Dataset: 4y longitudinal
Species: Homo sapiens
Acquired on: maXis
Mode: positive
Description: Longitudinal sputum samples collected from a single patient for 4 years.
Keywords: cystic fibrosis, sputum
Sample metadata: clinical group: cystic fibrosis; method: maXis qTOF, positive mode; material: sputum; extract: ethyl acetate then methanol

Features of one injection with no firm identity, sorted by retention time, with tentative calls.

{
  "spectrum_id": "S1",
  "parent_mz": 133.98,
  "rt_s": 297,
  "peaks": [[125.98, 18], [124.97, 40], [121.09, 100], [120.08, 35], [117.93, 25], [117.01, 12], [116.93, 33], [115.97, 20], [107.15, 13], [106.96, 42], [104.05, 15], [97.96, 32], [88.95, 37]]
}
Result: Reads as inorganic or metal-containing ion. A better scan would help confirm this.

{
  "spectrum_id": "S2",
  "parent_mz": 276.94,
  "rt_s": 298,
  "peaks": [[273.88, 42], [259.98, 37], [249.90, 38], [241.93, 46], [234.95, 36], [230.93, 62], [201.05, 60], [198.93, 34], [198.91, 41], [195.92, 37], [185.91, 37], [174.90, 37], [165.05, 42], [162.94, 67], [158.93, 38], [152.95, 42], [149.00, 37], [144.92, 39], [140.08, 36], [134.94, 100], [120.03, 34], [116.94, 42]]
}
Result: Reads as inorganic or metal-containing ion.

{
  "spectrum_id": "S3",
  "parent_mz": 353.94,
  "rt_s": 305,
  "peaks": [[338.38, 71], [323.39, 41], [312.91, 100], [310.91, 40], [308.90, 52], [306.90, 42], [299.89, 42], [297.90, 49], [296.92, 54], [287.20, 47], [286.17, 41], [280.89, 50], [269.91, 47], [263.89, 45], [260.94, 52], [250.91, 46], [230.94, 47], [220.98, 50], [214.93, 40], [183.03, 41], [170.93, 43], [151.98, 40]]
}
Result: Reads as inorganic or metal-containing ion.

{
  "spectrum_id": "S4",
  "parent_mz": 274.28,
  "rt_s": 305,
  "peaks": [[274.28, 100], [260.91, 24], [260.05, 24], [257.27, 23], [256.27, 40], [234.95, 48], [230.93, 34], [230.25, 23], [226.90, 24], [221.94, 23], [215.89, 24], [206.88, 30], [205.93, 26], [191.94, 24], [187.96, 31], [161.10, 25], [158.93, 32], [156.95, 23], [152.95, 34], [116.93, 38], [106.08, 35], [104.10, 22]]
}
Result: Tentative composition C16H36NO2+. A better scan would help confirm this.

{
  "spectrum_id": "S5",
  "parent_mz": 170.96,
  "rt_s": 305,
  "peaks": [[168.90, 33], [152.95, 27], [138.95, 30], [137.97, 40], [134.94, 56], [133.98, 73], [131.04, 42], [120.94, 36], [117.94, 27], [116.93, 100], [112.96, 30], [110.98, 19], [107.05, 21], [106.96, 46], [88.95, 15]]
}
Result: Reads as inorganic or metal-containing ion.

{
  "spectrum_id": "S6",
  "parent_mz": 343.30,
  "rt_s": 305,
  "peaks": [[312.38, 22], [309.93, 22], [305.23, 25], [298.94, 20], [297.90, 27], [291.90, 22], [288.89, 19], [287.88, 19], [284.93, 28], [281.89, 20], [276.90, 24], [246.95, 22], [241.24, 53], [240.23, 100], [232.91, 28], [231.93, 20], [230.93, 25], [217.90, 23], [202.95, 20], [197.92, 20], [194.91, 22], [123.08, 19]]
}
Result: Tentative composition C19H39N2O3+. A better scan would help confirm this.

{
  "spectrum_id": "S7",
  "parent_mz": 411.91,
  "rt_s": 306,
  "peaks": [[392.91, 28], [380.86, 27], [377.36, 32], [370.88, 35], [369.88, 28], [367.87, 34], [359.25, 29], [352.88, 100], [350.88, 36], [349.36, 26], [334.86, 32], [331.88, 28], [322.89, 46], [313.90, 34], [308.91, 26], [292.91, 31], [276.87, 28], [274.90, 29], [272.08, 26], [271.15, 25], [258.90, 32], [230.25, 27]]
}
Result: Reads as inorganic or metal-containing ion.

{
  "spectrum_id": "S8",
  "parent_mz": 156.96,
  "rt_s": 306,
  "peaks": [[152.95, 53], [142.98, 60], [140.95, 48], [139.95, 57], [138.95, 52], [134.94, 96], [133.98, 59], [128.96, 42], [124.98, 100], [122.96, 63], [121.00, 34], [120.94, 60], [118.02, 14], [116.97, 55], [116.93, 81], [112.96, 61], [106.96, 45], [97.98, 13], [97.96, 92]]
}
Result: Reads as inorganic or metal-containing ion.

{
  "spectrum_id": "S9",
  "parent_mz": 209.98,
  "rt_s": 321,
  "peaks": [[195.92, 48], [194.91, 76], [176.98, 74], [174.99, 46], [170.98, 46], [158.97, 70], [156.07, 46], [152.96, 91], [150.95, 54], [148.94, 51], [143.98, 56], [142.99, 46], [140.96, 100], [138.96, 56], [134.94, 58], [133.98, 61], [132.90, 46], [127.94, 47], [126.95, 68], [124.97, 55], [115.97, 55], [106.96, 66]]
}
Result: Reads as inorganic or metal-containing ion.

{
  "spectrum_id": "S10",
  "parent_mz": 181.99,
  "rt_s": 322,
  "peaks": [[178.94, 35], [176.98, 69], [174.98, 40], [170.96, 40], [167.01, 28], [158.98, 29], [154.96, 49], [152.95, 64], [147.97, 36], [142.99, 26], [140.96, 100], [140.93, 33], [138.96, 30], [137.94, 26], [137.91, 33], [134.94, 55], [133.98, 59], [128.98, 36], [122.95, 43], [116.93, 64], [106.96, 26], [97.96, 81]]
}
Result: Reads as inorganic or metal-containing ion.

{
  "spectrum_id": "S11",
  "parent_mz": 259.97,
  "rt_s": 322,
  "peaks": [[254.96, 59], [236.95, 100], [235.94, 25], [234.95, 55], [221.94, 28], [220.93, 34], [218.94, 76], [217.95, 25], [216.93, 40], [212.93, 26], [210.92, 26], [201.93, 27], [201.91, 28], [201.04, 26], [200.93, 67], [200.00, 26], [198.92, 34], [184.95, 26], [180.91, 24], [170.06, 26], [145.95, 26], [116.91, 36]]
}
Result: Reads as inorganic or metal-containing ion.

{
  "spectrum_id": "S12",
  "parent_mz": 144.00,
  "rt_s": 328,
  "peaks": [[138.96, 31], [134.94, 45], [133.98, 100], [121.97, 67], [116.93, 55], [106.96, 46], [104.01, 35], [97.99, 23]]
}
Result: Reads as inorganic or metal-containing ion.

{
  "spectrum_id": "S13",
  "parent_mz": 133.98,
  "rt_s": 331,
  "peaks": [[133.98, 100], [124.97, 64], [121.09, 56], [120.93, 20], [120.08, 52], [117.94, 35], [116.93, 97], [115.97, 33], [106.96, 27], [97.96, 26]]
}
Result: Reads as inorganic or metal-containing ion. A better scan would help confirm this.

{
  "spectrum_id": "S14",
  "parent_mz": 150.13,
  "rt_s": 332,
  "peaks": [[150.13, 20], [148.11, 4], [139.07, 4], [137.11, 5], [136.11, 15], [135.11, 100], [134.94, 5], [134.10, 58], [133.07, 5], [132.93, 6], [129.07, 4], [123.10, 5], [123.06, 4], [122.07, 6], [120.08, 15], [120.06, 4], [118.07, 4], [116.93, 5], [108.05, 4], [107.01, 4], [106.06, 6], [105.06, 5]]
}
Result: Tentative composition C10H16N+. A better scan would help confirm this.

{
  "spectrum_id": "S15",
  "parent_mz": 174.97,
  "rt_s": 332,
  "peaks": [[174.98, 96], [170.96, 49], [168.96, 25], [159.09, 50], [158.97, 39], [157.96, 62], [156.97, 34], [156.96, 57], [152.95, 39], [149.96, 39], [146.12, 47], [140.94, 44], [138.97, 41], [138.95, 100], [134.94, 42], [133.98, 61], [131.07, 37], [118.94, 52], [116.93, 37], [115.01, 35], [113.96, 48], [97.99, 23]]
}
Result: Reads as inorganic or metal-containing ion.
